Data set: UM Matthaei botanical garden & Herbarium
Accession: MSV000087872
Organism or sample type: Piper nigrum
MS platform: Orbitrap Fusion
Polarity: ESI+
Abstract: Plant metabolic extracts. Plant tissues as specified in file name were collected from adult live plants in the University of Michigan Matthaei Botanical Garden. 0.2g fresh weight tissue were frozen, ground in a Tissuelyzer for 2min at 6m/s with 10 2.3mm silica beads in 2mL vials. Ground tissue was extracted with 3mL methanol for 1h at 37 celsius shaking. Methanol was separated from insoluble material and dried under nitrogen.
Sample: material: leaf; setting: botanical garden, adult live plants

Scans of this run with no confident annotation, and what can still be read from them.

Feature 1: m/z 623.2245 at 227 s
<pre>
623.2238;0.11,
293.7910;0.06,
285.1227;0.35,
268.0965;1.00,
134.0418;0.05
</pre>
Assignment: Tentative composition C28H38NaO14+. The selected precursor is its M+2 isotope peak.

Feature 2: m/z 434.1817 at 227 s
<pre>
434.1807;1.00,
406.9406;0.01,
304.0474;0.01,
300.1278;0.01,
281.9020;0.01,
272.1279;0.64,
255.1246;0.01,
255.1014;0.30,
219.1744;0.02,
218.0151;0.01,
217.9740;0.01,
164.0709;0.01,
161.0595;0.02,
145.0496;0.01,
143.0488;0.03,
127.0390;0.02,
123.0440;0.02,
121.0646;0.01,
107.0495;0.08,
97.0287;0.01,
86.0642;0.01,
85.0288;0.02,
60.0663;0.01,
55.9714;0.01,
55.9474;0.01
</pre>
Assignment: Tentatively OCC1OC(Oc2ccc(CC3NCCc4cc(O)c(O)cc43)cc2)C(O)C(O)C1O or a related isomer (C22H27NO8, [M+H]+). Likely class: Isoquinolines and derivatives.
Candidates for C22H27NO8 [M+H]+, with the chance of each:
- 0.51 OCC1OC(Oc2ccc(CC3NCCc4cc(O)c(O)cc43)cc2)C(O)C(O)C1O
- 0.49 none of these
Annotated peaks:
- m/z 107.0495 C7H7O+
- m/z 255.1014 C16H15O3+
- m/z 272.1279 C16H18NO3+
- m/z 434.1807 C22H28NO8+ (precursor)

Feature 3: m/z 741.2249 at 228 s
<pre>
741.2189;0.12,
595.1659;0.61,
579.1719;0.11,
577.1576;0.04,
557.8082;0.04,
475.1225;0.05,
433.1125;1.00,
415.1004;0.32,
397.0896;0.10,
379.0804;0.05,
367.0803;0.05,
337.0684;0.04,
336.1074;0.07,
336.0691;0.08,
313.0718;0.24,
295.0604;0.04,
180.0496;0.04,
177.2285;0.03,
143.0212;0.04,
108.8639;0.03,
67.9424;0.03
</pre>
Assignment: Tentatively CC1OC(OC2C(c3c(O)cc(OC4OC(CO)C(O)C(O)C4O)c4c(=O)cc(-c5ccc(O)cc5)oc34)OC(CO)C(O)C2O)C(O)C(O)C1O or a related isomer (C33H40O19, [M+H]+). Likely class: Flavonoids.
Annotated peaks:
- m/z 313.0718 C17H13O6+
- m/z 367.0803 C20H15O7+
- m/z 379.0804 C21H15O7+
- m/z 433.1125 C21H21O10+
- m/z 475.1225 C23H23O11+
- m/z 577.1576 C27H29O14+
- m/z 579.1719 C27H31O14+
- m/z 595.1659 C27H31O15+
- m/z 741.2189 C33H41O19+ (precursor)

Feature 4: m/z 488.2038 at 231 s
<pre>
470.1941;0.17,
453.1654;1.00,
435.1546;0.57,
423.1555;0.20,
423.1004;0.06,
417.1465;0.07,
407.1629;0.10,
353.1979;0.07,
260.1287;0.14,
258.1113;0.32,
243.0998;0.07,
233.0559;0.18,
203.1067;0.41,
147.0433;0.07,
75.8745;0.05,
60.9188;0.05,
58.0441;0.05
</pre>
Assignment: Tentative composition C24H30N3O8+.
Annotated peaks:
- m/z 203.1067 C13H15O2+
- m/z 233.0559 C11H9N2O4+
- m/z 258.1113 C12H18O6+•
- m/z 260.1287 C15H18NO3+
- m/z 407.1629 C23H23N2O5+ loss of CH7NO3
- m/z 417.1465 C24H21N2O5+ loss of H9NO3
- m/z 423.1555 C23H23N2O6+ loss of CH7NO2
- m/z 435.1546 C24H23N2O6+ loss of 2 H2O + NH3
- m/z 453.1654 C24H25N2O7+ loss of H2O + NH3
- m/z 470.1941 C24H28N3O7+ loss of H2O

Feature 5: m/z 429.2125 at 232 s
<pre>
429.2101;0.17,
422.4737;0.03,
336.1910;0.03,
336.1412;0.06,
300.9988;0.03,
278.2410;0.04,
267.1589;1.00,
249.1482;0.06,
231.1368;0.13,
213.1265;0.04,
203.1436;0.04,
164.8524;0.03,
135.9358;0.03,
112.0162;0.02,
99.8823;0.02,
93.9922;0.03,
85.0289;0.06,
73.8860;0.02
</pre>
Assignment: Tentative composition C21H33O9+.
Annotated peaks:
- m/z 85.0289 C4H5O2+
- m/z 203.1436 C14H19O+
- m/z 249.1482 C15H21O3+
- m/z 267.1589 C15H23O4+
- m/z 429.2101 C21H33O9+ (precursor)

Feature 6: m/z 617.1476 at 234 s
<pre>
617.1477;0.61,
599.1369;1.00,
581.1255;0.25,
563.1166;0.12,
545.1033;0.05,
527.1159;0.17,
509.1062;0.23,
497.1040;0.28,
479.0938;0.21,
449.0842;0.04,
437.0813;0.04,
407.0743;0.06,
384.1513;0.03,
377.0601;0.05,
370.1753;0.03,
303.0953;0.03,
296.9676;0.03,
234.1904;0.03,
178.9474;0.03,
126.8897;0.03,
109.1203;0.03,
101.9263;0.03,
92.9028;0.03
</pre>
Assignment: Likely Vicenin 2, O=c1cc(-c2ccc(O)cc2)oc2c(C3OC(CO)C(O)C(O)C3O)c(O)c(C3OC(CO)C(O)C(O)C3O)c(O)c12 (C27H30O15, [M+Na]+). Likely class: Flavonoids.
Candidates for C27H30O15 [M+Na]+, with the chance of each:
- 0.82 Vicenin 2, O=c1cc(-c2ccc(O)cc2)oc2c(C3OC(CO)C(O)C(O)C3O)c(O)c(C3OC(CO)C(O)C(O)C3O)c(O)c12
- 0.04 O=c1c(-c2ccc(O)cc2)coc2c(C3OC(CO)C(O)C(O)C3O)c(O)c(C3OC(CO)C(O)C(O)C3O)c(O)c12
- 0.14 none of these
Annotated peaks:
- m/z 407.0743 C20H16NaO8+
- m/z 449.0842 C22H18NaO9+
- m/z 479.0938 C23H20NaO10+
- m/z 497.1040 C23H22NaO11+
- m/z 527.1159 C24H24NaO12+ loss of C3H6O3
- m/z 599.1369 C27H28NaO14+ loss of H2O
- m/z 617.1477 C27H30NaO15+ (precursor)

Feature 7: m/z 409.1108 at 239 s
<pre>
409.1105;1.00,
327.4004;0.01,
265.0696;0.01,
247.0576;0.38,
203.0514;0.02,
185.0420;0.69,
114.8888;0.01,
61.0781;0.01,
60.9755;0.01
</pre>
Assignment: Tentatively Sinapoylhexoside, COc1cc(C=CC(=O)OC2OC(CO)C(O)C(O)C2O)cc(OC)c1O or a related isomer (C17H22O10, [M+Na]+).
Candidates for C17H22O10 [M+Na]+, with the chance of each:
- 0.13 Sinapoylhexoside, COc1cc(C=CC(=O)OC2OC(CO)C(O)C(O)C2O)cc(OC)c1O
- 0.07 Sinapic acid O-glucoside, COc1cc(C=CC(=O)O)cc(OC)c1OC1OC(CO)C(O)C(O)C1O
- 0.80 none of these
Annotated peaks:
- m/z 185.0420 C6H10NaO5+
- m/z 247.0576 C11H12NaO5+
- m/z 409.1105 C17H22NaO10+ (precursor)

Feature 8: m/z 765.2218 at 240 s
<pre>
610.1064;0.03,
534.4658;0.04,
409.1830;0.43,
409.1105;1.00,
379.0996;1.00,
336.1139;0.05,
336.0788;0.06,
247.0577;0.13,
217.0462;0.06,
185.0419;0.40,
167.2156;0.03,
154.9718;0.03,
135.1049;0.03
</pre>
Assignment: Tentative composition C33H42NaO19+.
Annotated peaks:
- m/z 185.0419 C6H10NaO5+
- m/z 247.0577 C11H12NaO5+
- m/z 379.0996 C16H20NaO9+
- m/z 409.1105 C17H22NaO10+
- m/z 409.1830 C19H30NaO8+

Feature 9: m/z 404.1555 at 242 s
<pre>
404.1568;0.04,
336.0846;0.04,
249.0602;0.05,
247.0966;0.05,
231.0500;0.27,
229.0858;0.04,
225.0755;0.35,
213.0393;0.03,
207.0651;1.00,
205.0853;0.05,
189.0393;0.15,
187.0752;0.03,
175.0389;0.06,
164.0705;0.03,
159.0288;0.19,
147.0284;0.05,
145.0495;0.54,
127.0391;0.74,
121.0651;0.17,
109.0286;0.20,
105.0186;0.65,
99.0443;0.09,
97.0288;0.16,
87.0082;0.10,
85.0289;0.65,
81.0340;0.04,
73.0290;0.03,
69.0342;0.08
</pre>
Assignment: Tentatively O=C(O)CC(=O)OCC1OC(OCCc2ccc(O)cc2)C(O)C(O)C1O or a related isomer (C17H22O10, [M+NH4]+).
Candidates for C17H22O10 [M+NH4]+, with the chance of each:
- 0.23 O=C(O)CC(=O)OCC1OC(OCCc2ccc(O)cc2)C(O)C(O)C1O
- 0.04 O=C(O)CC(=O)OCC1OC(Oc2ccc(CCO)cc2)C(O)C(O)C1O (in silico)
- 0.73 none of these
Annotated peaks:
- m/z 69.0342 C4H5O+
- m/z 85.0289 C4H5O2+
- m/z 87.0082 C3H3O3+
- m/z 97.0288 C5H5O2+
- m/z 99.0443 C5H7O2+
- m/z 105.0186 C3H5O4+
- m/z 109.0286 C6H5O2+
- m/z 121.0651 C8H9O+
- m/z 127.0391 C6H7O3+
- m/z 145.0495 C6H9O4+
- m/z 147.0284 C5H7O5+
- m/z 159.0288 C6H7O5+
- m/z 175.0389 C10H7O3+
- m/z 189.0393 C7H9O6+
- m/z 205.0853 C12H13O3+
- m/z 207.0651 C11H11O4+
- m/z 225.0755 C11H13O5+
- m/z 229.0858 C14H13O3+
- m/z 231.0500 C9H11O7+
- m/z 247.0966 C14H15O4+
- m/z 249.0602 C9H13O8+
- m/z 404.1568 C17H26NO10+ (precursor)

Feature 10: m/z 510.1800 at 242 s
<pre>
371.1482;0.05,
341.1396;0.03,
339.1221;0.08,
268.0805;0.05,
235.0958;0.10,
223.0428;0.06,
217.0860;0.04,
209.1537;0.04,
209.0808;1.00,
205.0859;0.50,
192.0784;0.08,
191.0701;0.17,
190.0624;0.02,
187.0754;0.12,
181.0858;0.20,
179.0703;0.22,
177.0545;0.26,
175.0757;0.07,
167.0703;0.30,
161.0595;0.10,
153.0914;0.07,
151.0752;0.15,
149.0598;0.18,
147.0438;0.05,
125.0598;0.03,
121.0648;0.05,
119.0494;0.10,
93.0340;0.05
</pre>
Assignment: Tentative composition C24H32NO9S+.
Annotated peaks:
- m/z 93.0340 C6H5O+
- m/z 119.0494 C8H7O+
- m/z 121.0648 C8H9O+
- m/z 147.0438 C9H7O2+
- m/z 149.0598 C9H9O2+
- m/z 151.0752 C9H11O2+
- m/z 153.0914 C9H13O2+
- m/z 161.0595 C10H9O2+
- m/z 167.0703 C9H11O3+
- m/z 175.0757 C11H11O2+
- m/z 177.0545 C10H9O3+
- m/z 179.0703 C10H11O3+
- m/z 181.0858 C10H13O3+
- m/z 187.0754 C12H11O2+
- m/z 191.0701 C11H11O3+
- m/z 205.0859 C12H13O3+
- m/z 209.0808 C11H13O4+
- m/z 209.1537 C13H21O2+
- m/z 223.0428 C11H11O3S+
- m/z 235.0958 C13H15O4+
- m/z 268.0805 C16H14NOS+
- m/z 339.1221 C20H19O5+
- m/z 371.1482 C21H23O6+

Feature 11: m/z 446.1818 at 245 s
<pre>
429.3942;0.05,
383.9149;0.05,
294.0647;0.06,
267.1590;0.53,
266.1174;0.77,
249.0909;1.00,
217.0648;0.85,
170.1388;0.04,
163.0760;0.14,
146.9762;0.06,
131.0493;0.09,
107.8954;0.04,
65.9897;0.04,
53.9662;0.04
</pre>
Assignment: Ion C23H28NO8+, likely [M+H]+ of C23H27NO8; structure open. Likely class: Aporphines.
Annotated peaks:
- m/z 131.0493 C9H7O+
- m/z 163.0760 C10H11O2+
- m/z 217.0648 C16H9O+
- m/z 249.0909 C17H13O2+
- m/z 266.1174 C17H16NO2+
- m/z 267.1590 C15H23O4+

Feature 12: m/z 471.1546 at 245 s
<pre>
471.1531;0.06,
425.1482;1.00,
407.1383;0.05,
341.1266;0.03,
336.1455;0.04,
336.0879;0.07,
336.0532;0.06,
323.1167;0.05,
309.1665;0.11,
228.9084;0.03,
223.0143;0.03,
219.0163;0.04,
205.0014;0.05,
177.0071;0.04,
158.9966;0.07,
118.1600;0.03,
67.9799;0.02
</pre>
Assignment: Losses from the precursor: CH2O2 to 425.1482. Candidate ion formulas, none certain: C19H27N4O8S+ 0.16.

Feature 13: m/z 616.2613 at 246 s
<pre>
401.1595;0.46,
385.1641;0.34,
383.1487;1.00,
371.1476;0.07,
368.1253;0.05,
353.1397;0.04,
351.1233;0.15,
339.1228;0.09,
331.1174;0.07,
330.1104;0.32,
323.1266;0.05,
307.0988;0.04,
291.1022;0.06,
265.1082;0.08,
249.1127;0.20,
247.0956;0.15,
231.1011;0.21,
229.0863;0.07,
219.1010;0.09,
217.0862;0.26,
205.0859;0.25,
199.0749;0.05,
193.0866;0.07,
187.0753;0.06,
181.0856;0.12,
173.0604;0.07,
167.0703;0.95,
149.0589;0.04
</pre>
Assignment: Ion C28H42NO14+, likely [M+NH4]+ of C28H38O14; structure open. Likely class: Lignan glycosides.
Annotated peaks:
- m/z 167.0703 C9H11O3+
- m/z 173.0604 C11H9O2+
- m/z 181.0856 C10H13O3+
- m/z 187.0753 C12H11O2+
- m/z 193.0866 C11H13O3+
- m/z 199.0749 C13H11O2+
- m/z 205.0859 C12H13O3+
- m/z 217.0862 C13H13O3+
- m/z 219.1010 C13H15O3+
- m/z 229.0863 C14H13O3+
- m/z 231.1011 C14H15O3+
- m/z 247.0956 C14H15O4+
- m/z 249.1127 C14H17O4+
- m/z 265.1082 C14H17O5+
- m/z 291.1022 C19H15O3+
- m/z 323.1266 C20H19O4+
- m/z 330.1104 C18H18O6+•
- m/z 331.1174 C18H19O6+

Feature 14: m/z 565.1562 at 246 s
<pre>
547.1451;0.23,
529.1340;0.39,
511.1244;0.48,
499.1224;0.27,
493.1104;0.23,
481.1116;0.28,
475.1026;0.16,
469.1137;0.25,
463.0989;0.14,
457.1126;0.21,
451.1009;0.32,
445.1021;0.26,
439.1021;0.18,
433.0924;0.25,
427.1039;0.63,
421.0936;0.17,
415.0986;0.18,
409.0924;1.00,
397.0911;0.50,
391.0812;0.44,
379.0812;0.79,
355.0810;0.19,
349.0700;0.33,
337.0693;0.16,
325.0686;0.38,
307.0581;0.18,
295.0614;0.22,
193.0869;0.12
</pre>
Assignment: The ion is C26H29O14+. Likely class: Flavonoids.
Annotated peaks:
- m/z 193.0869 C11H13O3+
- m/z 295.0614 C17H11O5+
- m/z 355.0810 C19H15O7+
- m/z 397.0911 C21H17O8+
- m/z 421.0936 C23H17O8+
- m/z 427.1039 C22H19O9+
- m/z 433.0924 C24H17O8+
- m/z 439.1021 C23H19O9+
- m/z 451.1009 C24H19O9+
- m/z 457.1126 C23H21O10+
- m/z 469.1137 C24H21O10+ loss of C2H8O4
- m/z 475.1026 C26H19O9+ loss of H10O5
- m/z 481.1116 C25H21O10+ loss of CH8O4
- m/z 499.1224 C25H23O11+ loss of CH6O3
- m/z 511.1244 C26H23O11+ loss of 3 H2O
- m/z 529.1340 C26H25O12+ loss of 2 H2O
- m/z 547.1451 C26H27O13+ loss of H2O

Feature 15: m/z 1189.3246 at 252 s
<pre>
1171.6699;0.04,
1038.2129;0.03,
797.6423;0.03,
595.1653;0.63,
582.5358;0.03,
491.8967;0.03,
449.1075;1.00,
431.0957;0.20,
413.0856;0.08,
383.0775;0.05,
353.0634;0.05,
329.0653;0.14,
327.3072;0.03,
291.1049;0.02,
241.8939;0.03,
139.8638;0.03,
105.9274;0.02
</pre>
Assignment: Tentatively Vicenin 2, O=c1cc(-c2ccc(O)cc2)oc2c(C3OC(CO)C(O)C(O)C3O)c(O)c(C3OC(CO)C(O)C(O)C3O)c(O)c12 or a related isomer (C27H30O15, [2M+H]+). This ion alone may not settle the call.
Annotated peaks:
- m/z 329.0653 C17H13O7+
- m/z 383.0775 C20H15O8+
- m/z 413.0856 C21H17O9+
- m/z 431.0957 C21H19O10+
- m/z 449.1075 C21H21O11+
